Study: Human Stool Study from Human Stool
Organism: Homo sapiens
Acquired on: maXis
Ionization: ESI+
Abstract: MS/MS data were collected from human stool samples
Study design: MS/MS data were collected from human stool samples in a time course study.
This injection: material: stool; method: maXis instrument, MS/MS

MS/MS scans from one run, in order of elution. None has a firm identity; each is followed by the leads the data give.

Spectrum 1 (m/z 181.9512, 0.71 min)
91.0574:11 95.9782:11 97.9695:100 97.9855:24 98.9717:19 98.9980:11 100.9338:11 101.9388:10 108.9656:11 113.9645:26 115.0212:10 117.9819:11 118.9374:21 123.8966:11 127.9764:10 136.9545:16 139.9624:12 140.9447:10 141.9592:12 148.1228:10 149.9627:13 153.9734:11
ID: Likely inorganic or metal-containing ion. This scan alone may not settle the call. (p = 0.76)

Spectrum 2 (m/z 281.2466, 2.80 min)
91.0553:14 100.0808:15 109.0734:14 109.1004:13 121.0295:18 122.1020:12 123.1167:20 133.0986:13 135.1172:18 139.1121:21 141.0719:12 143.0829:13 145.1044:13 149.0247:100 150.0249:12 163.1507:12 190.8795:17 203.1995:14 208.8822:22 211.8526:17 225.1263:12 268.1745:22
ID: Precursor loses C6H6 to 203.1995.

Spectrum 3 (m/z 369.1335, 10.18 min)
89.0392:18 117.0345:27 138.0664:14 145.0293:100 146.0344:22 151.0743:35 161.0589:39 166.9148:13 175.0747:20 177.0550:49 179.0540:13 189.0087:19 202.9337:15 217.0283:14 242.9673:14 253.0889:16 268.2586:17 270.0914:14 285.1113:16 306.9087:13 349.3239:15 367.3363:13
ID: [M+H]+ of C21H20O6; a weak lead is curcumin, COc1cc(C=CC(=O)CC(=O)C=Cc2ccc(O)c(OC)c2)ccc1O or something close to it. (p = 0.56).
Peaks: 89.0392: C7H5+; 117.0345: C8H5O+; 145.0293: C9H5O2+; 151.0743: C9H11O2+; 161.0589: C10H9O2+; 175.0747: C11H11O2+ loss of C10H10O4; 177.0550: C10H9O3+ loss of C11H12O3; 179.0540: C6H11O6+ loss of C15H10; 253.0889: C16H13O3+ loss of C5H8O3; 285.1113: C17H17O4+ loss of C4H4O2
Candidates for C21H20O6 [M+H]+, with the chance of each: 14% curcumin, COc1cc(C=CC(=O)CC(=O)C=Cc2ccc(O)c(OC)c2)ccc1O; 9% COc1ccc(C=CC(=O)CC(=O)C=Cc2ccc(O)c(OC)c2)cc1O; 8% COc1ccc(C=CC(=O)CC(=O)C=Cc2cccc(O)c2OC)cc1O; 4% COc1cc(C=CC(=O)CC(=O)C=Cc2cccc(O)c2OC)ccc1O; 4% COc1cc(C=CC(=O)C=C(O)C=Cc2ccc(O)c(CO)c2)ccc1O; 61% something else

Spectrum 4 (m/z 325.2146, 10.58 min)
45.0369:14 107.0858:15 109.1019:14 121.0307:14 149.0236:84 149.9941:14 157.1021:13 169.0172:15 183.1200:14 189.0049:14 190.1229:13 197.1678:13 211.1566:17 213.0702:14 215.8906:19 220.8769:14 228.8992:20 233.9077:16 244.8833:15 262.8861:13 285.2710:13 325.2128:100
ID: Small ions: 109.1019 C8H13+.

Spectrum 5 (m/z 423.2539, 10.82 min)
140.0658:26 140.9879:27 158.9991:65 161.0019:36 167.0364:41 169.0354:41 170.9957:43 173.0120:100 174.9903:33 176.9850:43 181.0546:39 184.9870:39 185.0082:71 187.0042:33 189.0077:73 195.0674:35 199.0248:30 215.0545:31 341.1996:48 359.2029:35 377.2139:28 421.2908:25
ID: Precursor loses C2H6O to 377.2139.

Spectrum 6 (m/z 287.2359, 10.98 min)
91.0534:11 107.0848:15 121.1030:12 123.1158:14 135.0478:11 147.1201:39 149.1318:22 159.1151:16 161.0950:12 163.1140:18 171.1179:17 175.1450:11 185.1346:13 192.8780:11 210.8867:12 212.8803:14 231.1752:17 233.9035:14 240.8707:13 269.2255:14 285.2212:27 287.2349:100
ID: Tentative composition C20H31O+.

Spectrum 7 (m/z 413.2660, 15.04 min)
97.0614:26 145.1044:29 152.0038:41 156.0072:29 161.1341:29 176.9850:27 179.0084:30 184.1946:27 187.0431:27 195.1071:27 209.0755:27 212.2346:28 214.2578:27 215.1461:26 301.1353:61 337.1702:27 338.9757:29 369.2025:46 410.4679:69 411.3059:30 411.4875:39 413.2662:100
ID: Tentative composition C24H38NaO4+. This ion alone may not settle the call. Some main peaks are unassigned, so the spectrum may be mixed.

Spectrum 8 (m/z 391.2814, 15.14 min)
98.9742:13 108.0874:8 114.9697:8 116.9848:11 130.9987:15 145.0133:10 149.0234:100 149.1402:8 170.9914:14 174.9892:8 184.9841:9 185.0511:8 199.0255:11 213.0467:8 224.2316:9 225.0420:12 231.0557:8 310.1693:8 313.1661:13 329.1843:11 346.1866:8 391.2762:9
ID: Tentative composition C24H39O4+. This scan alone may not settle the call. Some main peaks are unassigned, so the spectrum may be mixed.
